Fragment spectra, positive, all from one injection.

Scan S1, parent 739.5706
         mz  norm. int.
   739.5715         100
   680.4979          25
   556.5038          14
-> Likely formula C40H81N2O6P ([M+Na]+, ion C40H81N2NaO6P+). Likely class: Sphingolipids. Confidence 0.89. Observed at 6.2 min.
Peak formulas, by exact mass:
739.5715 precursor
680.4979 C37H72NNaO6P+ loss of C3H9N

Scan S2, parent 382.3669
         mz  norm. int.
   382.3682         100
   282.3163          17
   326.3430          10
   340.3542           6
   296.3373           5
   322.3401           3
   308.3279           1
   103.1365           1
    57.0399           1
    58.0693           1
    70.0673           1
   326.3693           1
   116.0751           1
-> The ion is C24H48NO2+. This scan alone may not settle the call. Confidence 0.93. Observed at 6.0 min.
Peak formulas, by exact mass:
382.3682 precursor
326.3430 C21H44NO+ loss of C3H4O
282.3163 C19H40N+ loss of C5H8O2

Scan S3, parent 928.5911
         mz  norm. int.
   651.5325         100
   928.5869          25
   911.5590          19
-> A weak lead: PI 40:6, C49H83O13P, [M+NH4]+. Confidence 0.58. Observed at 5.8 min.

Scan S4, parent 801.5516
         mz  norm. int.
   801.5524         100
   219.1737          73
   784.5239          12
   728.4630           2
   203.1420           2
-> [M+NH4]+ of C48H69N3O6; best candidate, uncertain: Irganox 3114, CC(C)(C)c1cc(Cn2c(=O)n(Cc3cc(C(C)(C)C)c(O)c(C(C)(C)C)c3)c(=O)n(Cc3cc(C(C)(C)C)c(O)c(C(C)(C)C)c3)c2=O)cc(C(C)(C)C)c1O. Likely class: Benzene and substituted derivatives. Confidence 0.65. Observed at 5.7 min.
Structure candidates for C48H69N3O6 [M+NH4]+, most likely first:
Irganox 3114, CC(C)(C)c1cc(Cn2c(=O)n(Cc3cc(C(C)(C)C)c(O)c(C(C)(C)C)c3)c(=O)n(Cc3cc(C(C)(C)C)c(O)c(C(C)(C)C)c3)c2=O)cc(C(C)(C)C)c1O (0.65)
something else (0.35)
Peak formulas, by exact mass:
801.5524 precursor
784.5239 C48H70N3O6+ loss of NH3
219.1737 C15H23O+

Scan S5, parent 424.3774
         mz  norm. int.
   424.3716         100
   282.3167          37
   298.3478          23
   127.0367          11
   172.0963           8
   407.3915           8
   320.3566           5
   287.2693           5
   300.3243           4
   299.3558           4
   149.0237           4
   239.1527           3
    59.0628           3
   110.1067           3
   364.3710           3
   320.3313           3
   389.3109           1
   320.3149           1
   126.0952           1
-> Ranked ion formulas (unconfirmed): C26H50NO3+ 0.61. The first would be C26H49NO3 as [M+H]+. If C26H50NO3+: fragments: 320.3313 C22H42N+, 298.3478 C20H44N+, 282.3167 C19H40N+, 172.0963 C8H14NO3+. Observed at 5.8 min.

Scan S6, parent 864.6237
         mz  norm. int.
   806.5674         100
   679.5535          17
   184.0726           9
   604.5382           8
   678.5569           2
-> Ion formula probably C46H88NO13+. What was isolated is the M+2 isotope of that ion. Observed at 5.9 min.

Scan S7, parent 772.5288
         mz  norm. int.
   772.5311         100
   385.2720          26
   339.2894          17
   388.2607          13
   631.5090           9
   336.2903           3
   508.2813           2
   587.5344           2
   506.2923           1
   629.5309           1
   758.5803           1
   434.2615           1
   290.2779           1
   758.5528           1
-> Likely the lipid PE O-40:9 (C45H74NO7P, [M+H]+). Confidence 0.72. Observed at 6.2 min.
Peak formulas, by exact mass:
772.5311 precursor
631.5090 C43H67O3+ loss of C2H8NO4P
508.2813 C27H43NO6P+
388.2607 C20H39NO4P+
339.2894 C21H39O3+
336.2903 C21H38NO2+

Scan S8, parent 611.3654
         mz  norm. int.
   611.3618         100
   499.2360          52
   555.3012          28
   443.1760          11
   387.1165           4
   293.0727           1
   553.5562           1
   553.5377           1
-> Ion formula probably C40H52O3P+. Observed at 5.9 min.

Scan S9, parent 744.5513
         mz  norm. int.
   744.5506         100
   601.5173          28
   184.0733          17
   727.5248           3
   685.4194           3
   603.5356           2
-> Ion formula probably C41H79NO8P+. Likely class: Glycerophospholipids. Confidence 0.77. Observed at 6.0 min.
Peak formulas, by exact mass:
744.5506 precursor
727.5248 C41H76O8P+ loss of NH3
603.5356 C39H71O4+ loss of C2H8NO4P
601.5173 C39H69O4+ loss of C2H10NO4P
184.0733 C5H15NO4P+

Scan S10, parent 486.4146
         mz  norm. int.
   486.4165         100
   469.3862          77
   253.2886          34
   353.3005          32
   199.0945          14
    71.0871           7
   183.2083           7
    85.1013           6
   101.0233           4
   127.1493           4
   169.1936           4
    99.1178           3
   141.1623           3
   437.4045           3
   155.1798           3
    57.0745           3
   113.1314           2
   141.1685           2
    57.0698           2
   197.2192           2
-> By mass alone: 101.0233 C4H5O3+, 85.1013 C6H13+. Observed at 5.8 min.

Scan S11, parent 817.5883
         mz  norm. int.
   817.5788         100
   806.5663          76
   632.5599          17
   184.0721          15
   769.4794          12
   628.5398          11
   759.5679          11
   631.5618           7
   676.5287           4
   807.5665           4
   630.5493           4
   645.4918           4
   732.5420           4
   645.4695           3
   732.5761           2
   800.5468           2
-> Ion formula probably C48H83NO7P+. What was isolated is the M+1 isotope of that ion. Observed at 6.1 min.

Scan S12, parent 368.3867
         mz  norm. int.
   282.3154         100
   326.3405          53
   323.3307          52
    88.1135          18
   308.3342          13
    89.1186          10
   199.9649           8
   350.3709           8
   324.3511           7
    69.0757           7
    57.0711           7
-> Ranked ion formulas (unconfirmed): C24H50NO+ 0.71. The first would be C24H49NO as [M+H]+. If C24H50NO+: peaks explained: 326.3405 C21H44NO+, 323.3307 C22H43O+, 282.3154 C19H40N+. Neutral losses: C3H6 to 326.3405, C2H7N to 323.3307. Observed at 5.7 min.

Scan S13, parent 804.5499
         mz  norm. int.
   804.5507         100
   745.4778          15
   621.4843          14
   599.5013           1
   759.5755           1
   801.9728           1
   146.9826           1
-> Likely formula C44H80NO8P ([M+Na]+, ion C44H80NNaO8P+). Confidence 0.74. Observed at 6.2 min.
Peak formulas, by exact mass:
804.5507 precursor
745.4778 C41H71NaO8P+ loss of C3H9N

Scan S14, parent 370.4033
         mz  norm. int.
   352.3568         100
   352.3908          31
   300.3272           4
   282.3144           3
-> Ion formula probably C24H52NO+. Observed at 5.8 min.

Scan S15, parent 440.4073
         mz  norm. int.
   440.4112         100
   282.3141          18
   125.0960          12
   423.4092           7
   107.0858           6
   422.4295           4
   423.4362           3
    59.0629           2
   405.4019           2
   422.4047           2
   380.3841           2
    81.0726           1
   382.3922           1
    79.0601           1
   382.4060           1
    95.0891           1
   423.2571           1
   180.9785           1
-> Ranked ion formulas (unconfirmed): C27H54NO3+ 0.76. The first would be C27H53NO3 as [M+H]+. If C27H54NO3+: peaks explained: 382.4060 C25H52NO+, 282.3141 C19H40N+, 125.0960 C8H13O+, 107.0858 C8H11+. Observed at 5.9 min.

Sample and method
Species: Mus musculus
Strain: C57BL/6
Time: 16 weeks of age
Treatment: high-fat diet plus streptozotocin
Material: dorsal root ganglia
Title: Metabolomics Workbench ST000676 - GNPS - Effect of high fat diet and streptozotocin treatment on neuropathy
